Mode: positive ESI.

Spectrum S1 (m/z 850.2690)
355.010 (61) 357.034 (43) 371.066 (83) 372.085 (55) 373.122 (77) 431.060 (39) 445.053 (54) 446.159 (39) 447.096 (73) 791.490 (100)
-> Likely siloxane background ion. A better scan would help confirm this. Confidence 0.93. Observed at 21.3 min.

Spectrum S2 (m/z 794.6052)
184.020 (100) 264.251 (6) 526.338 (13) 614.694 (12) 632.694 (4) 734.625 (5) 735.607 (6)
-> Best ion formula, uncertain: C46H85NO7P+. A better scan would help confirm this. Some main peaks are unassigned, so the spectrum may be mixed. Observed at 21.4 min.

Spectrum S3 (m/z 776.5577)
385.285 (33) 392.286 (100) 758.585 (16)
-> Best ion formula, uncertain: C45H79NO7P+. Observed at 21.4 min.

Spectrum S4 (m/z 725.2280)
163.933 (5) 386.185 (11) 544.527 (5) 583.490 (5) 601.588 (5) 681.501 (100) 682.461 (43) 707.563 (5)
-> Best ion formula, uncertain: C33H41O18+. A better scan would help confirm this. Some main peaks are unassigned, so the spectrum may be mixed. Observed at 21.7 min.

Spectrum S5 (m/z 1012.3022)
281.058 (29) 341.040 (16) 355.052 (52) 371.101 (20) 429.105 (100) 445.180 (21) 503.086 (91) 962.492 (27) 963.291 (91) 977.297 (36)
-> Likely siloxane background ion. A better scan would help confirm this. Confidence 0.93. Observed at 21.7 min.

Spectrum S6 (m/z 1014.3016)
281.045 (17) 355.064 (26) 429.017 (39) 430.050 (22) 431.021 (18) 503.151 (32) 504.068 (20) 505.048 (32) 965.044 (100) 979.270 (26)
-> Likely siloxane background ion. A better scan would help confirm this. Confidence 0.93. Observed at 21.7 min.

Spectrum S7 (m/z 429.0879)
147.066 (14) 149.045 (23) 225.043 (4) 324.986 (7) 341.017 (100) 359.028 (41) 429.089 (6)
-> Likely siloxane background ion. Confidence 0.95. Observed at 21.7 min.

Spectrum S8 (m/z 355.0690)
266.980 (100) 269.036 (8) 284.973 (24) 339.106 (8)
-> Likely inorganic or metal-containing ion. Confidence 0.80. Observed at 21.7 min.

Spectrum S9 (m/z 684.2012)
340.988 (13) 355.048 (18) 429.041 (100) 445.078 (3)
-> Likely siloxane background ion. A better scan would help confirm this. Confidence 0.93. Observed at 21.8 min.

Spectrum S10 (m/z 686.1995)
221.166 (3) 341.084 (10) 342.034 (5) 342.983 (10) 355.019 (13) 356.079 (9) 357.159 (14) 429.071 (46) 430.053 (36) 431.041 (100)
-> Likely siloxane background ion. A better scan would help confirm this. Confidence 0.93. Observed at 21.8 min.

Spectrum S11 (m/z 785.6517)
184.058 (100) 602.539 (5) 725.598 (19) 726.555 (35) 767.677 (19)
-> Ion formula C45H90N2O6P+; adduct and structure open. Some main peaks are unassigned, so the spectrum may be mixed. Observed at 21.9 min.

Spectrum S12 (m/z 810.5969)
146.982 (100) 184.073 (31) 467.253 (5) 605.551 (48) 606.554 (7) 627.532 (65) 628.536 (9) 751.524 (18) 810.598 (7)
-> Ion formula C44H86NNaO8P+; adduct and structure open. A better scan would help confirm this. Confidence 0.92. Observed at 21.9 min.
Fragment ions: 146.982 = C2H5NaO4P+; 467.253 = C23H41NaO6P+; 605.551 = C39H73O4+; 627.532 = C39H72NaO4+; 751.524 = C41H77NaO8P+ (C3H9N lost); 810.598 = precursor

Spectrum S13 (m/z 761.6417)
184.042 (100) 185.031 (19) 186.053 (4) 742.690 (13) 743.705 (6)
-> Best ion formula, uncertain: C43H88N2O6P+. The selected precursor is its M+2 isotope peak. Observed at 22.0 min.

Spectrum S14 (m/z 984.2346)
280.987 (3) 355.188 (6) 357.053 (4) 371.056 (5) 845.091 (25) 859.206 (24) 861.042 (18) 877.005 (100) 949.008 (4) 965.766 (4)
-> Likely siloxane background ion. A better scan would help confirm this. Confidence 0.93. Observed at 22.1 min.

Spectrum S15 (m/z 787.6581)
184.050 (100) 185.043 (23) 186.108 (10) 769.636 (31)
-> Best ion formula, uncertain: C45H90N2O6P+. The selected precursor is its M+2 isotope peak. Confidence 0.60. Observed at 22.1 min.

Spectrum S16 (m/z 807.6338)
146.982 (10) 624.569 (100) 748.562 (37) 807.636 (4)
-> Tentatively the lipid SM 40:2;O2 (C45H89N2O6P, [M+Na]+). Confidence 0.51. Observed at 22.2 min.
Fragment ions: 146.982 = C2H5NaO4P+; 748.562 = C42H80NNaO6P+ (C3H9N lost); 807.636 = precursor

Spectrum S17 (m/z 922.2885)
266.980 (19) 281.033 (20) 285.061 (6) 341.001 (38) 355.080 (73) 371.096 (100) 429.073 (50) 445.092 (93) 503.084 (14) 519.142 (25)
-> Likely siloxane background ion. A better scan would help confirm this. Confidence 0.93. Observed at 22.3 min.

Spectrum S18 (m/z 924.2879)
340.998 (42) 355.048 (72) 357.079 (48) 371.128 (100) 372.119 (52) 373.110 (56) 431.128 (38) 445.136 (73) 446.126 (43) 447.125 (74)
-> Likely siloxane background ion. A better scan would help confirm this. Confidence 0.93. Observed at 22.3 min.

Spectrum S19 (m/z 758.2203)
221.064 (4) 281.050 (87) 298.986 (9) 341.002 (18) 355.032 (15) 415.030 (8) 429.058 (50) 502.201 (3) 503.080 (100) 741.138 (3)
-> Likely siloxane background ion. A better scan would help confirm this. Confidence 0.93. Observed at 22.8 min.

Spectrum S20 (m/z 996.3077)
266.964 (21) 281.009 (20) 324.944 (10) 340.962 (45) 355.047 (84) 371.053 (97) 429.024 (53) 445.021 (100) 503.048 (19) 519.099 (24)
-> Likely siloxane background ion. A better scan would help confirm this. Confidence 0.93. Observed at 23.0 min.

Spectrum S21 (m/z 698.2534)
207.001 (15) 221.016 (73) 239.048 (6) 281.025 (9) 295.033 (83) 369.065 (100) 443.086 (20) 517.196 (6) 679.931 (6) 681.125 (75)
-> Likely siloxane background ion. A better scan would help confirm this. Confidence 0.93. Observed at 23.1 min.

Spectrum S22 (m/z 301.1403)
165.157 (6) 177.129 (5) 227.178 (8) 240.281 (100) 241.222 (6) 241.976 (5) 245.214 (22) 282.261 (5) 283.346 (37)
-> Ion formula C16H22NaO4+; adduct and structure open. This ion alone may not settle the call. Observed at 23.2 min.

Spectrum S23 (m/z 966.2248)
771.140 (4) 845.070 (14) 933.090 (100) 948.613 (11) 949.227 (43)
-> Likely siloxane background ion. A better scan would help confirm this. Confidence 0.93. Observed at 23.3 min.

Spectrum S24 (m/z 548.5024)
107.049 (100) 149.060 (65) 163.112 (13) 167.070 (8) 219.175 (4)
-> Likely Irganox 1076, CCCCCCCCCCCCCCCCCCOC(=O)CCc1cc(C(C)(C)C)c(O)c(C(C)(C)C)c1 or a close isomer (C35H62O3, [M+NH4]+). Likely class: Fatty Acyls. Confidence 0.81. Observed at 23.3 min.
Fragment ions: 107.049 = C7H7O+; 149.060 = C9H9O2+; 163.112 = C11H15O+; 167.070 = C9H11O3+; 219.175 = C15H23O+
Structure candidates for C35H62O3 [M+NH4]+, most likely first: Irganox 1076, CCCCCCCCCCCCCCCCCCOC(=O)CCc1cc(C(C)(C)C)c(O)c(C(C)(C)C)c1: 0.81; other: 0.19

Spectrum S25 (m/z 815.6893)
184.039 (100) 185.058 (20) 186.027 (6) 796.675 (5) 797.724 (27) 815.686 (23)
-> Tentatively the lipid SM 42:2;O2 (C47H93N2O6P, [M+H]+). The selected precursor is its M+2 isotope peak. Confidence 0.56. Observed at 23.4 min.

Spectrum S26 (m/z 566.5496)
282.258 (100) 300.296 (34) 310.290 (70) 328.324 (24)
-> Best ion formula, uncertain: C36H72NO3+. Some main peaks are unassigned, so the spectrum may be mixed. Observed at 23.4 min.

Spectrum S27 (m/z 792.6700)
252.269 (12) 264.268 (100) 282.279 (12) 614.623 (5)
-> Likely the lipid HexCer 42:2;O2 (C48H91NO8, [M+H-H2O]+). Confidence 0.82. Observed at 23.4 min.
Fragment ions: 252.269 = C17H34N+; 264.268 = C18H34N+; 282.279 = C18H36NO+; 614.623 = C42H80NO+

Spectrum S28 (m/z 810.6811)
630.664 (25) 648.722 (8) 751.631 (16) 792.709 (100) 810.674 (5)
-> Best ion formula, uncertain: C48H92NO8+. A better scan would help confirm this. Some main peaks are unassigned, so the spectrum may be mixed. Observed at 23.4 min.

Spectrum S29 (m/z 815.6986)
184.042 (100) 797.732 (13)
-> Best ion formula, uncertain: C47H96N2O6P+. Observed at 23.5 min.

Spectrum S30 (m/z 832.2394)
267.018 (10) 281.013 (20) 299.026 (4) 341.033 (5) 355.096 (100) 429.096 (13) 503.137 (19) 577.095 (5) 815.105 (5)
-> Likely siloxane background ion. A better scan would help confirm this. Confidence 0.93. Observed at 23.6 min.

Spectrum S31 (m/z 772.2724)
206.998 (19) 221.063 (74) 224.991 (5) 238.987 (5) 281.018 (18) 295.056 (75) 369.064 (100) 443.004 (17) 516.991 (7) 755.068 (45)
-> Likely siloxane background ion. A better scan would help confirm this. Confidence 0.93. Observed at 23.8 min.

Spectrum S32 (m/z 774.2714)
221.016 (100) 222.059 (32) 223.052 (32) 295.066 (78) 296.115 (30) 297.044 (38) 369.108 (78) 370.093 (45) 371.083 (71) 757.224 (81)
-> Likely siloxane background ion. A better scan would help confirm this. Confidence 0.93. Observed at 23.8 min.

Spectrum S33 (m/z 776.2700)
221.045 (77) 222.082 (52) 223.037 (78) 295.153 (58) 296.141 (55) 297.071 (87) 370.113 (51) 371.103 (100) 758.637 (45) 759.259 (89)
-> Likely siloxane background ion. A better scan would help confirm this. Confidence 0.93. Observed at 23.9 min.

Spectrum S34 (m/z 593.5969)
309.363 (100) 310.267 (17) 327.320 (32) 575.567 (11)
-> Best ion formula, uncertain: C38H77N2O2+. A better scan would help confirm this. Some main peaks are unassigned, so the spectrum may be mixed. Observed at 23.9 min.

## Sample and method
Mass spectrometer: LTQ Velos ETD
Run type: pooled QC
Method: lipidomics LC-MS/MS positive mode
Data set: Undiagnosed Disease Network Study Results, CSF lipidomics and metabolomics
